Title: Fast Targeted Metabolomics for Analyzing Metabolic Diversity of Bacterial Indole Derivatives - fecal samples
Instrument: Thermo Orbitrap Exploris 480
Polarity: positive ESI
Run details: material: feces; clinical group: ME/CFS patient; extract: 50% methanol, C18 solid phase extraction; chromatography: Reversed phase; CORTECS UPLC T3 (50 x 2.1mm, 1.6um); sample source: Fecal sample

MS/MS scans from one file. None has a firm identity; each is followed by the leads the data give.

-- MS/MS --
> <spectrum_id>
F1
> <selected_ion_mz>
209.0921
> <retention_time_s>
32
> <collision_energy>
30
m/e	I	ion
70.0654	183	C4H8N+
84.0811	116	C5H10N+
94.0654	322	C6H8N+
110.0716	326
136.0762	186	C8H10NO+ (C2H3NO2 lost)
137.1078	117	C8H13N2+ (C2O3 lost)
146.0605	137	C9H8NO+ (CH5NO2 lost)
163.0871	135	C9H11N2O+ (CH2O2 lost)
164.1188	284
181.0979	221	C9H13N2O2+ (CO lost)
191.0814	202
191.1181	115
192.0664	229	C10H10NO3+ (NH3 lost)
209.0928	1000	C10H13N2O3+ precursor
Assignment: Ion formula probably C10H13N2O3+. Confidence 0.89.

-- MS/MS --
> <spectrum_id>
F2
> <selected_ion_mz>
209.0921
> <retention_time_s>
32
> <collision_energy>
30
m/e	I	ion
70.0655	134	C4H8N+
84.0810	91	C5H10N+
94.0654	219	C6H8N+
110.0716	306
136.0763	117	C8H10NO+ (C2H3NO2 lost)
146.0603	115	C9H8NO+ (CH5NO2 lost)
150.0556	90	C8H8NO2+ (C2H5NO lost)
163.0870	86	C9H11N2O+ (CH2O2 lost)
164.1189	219
181.0978	195	C9H13N2O2+ (CO lost)
191.0819	139	C10H11N2O2+ (H2O lost)
191.1185	116
192.0664	217	C10H10NO3+ (NH3 lost)
209.0927	1000	C10H13N2O3+ precursor
Assignment: Ion formula probably C10H13N2O3+. Confidence 0.89.

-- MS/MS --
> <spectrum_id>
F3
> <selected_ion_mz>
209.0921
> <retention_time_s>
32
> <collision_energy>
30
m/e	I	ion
70.0655	125	C4H8N+
84.0810	143	C5H10N+
94.0655	201	C6H8N+
110.0716	387
136.0761	114	C8H10NO+ (C2H3NO2 lost)
137.1078	78	C8H13N2+ (C2O3 lost)
146.0605	99	C9H8NO+ (CH5NO2 lost)
163.0871	98	C9H11N2O+ (CH2O2 lost)
164.1187	262
181.0978	164	C9H13N2O2+ (CO lost)
191.0813	176
191.1186	102
192.0665	216	C10H10NO3+ (NH3 lost)
209.0927	1000	C10H13N2O3+ precursor
Assignment: Ion formula probably C10H13N2O3+. Confidence 0.89.

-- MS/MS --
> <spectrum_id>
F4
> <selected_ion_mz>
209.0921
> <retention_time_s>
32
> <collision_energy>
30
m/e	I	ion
70.0654	143	C4H8N+
84.0811	102	C5H10N+
94.0654	168	C6H8N+
110.0716	333
136.0763	131	C8H10NO+ (C2H3NO2 lost)
137.1079	90	C8H13N2+ (C2O3 lost)
163.0870	81	C9H11N2O+ (CH2O2 lost)
164.1188	259
181.0978	144	C9H13N2O2+ (CO lost)
186.0620	106
191.0820	166	C10H11N2O2+ (H2O lost)
191.1186	118
192.0665	222	C10H10NO3+ (NH3 lost)
209.0928	1000	C10H13N2O3+ precursor
Assignment: Ion formula probably C10H13N2O3+. Confidence 0.89.

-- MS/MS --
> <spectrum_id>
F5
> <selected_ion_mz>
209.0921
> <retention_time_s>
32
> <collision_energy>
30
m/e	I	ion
70.0654	126	C4H8N+
84.0812	115	C5H10N+
94.0655	160	C6H8N+
110.0717	325
136.0762	94	C8H10NO+ (C2H3NO2 lost)
137.1080	103	C8H13N2+ (C2O3 lost)
164.1187	315
168.0509	96
181.0979	159	C9H13N2O2+ (CO lost)
186.0620	119
191.0822	203	C10H11N2O2+ (H2O lost)
191.1185	123
192.0667	172	C10H10NO3+ (NH3 lost)
209.0929	1000	C10H13N2O3+ precursor
Assignment: Ion formula probably C10H13N2O3+. Confidence 0.89.

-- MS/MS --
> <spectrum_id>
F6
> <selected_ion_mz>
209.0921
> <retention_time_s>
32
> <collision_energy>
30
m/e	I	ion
70.0654	151	C4H8N+
84.0811	109	C5H10N+
94.0655	117	C6H8N+
110.0717	313
137.1077	134	C8H13N2+ (C2O3 lost)
164.0712	85	C9H10NO2+ (CH3NO lost)
164.1189	238
168.0513	108
181.0979	170	C9H13N2O2+ (CO lost)
186.0615	192
191.0821	169	C10H11N2O2+ (H2O lost)
191.1184	95
192.0663	228	C10H10NO3+ (NH3 lost)
209.0928	1000	C10H13N2O3+ precursor
Assignment: Ion formula probably C10H13N2O3+. Confidence 0.89.

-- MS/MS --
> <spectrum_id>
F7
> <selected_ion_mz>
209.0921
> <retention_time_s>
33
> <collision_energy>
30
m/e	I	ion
70.0654	123	C4H8N+
84.0811	113	C5H10N+
94.0655	141	C6H8N+
110.0717	379
123.0919	97	C7H11N2+ (C3H2O3 lost)
137.1078	148	C8H13N2+ (C2O3 lost)
152.0711	104	C8H10NO2+ (C2H3NO lost)
164.1189	234
181.0978	185	C9H13N2O2+ (CO lost)
186.0618	315
191.0815	190
191.1185	121
192.0664	278	C10H10NO3+ (NH3 lost)
209.0927	1000	C10H13N2O3+ precursor
Assignment: Ion C10H13N2O3+, likely [M+H]+ of C10H12N2O3; structure open. Confidence 0.70.

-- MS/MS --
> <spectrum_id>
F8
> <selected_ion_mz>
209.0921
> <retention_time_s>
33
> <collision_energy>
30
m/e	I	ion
70.0654	156	C4H8N+
84.0810	92	C5H10N+
94.0654	121	C6H8N+
110.0717	312
121.0651	84	C8H9O+ (C2H4N2O2 lost)
137.1079	124	C8H13N2+ (C2O3 lost)
164.1188	279
168.0511	163
181.0978	183	C9H13N2O2+ (CO lost)
186.0619	367
191.0820	174	C10H11N2O2+ (H2O lost)
191.1186	88
192.0664	253	C10H10NO3+ (NH3 lost)
209.0928	1000	C10H13N2O3+ precursor
Assignment: Ion C10H13N2O3+, likely [M+H]+ of C10H12N2O3; structure open. Confidence 0.70.
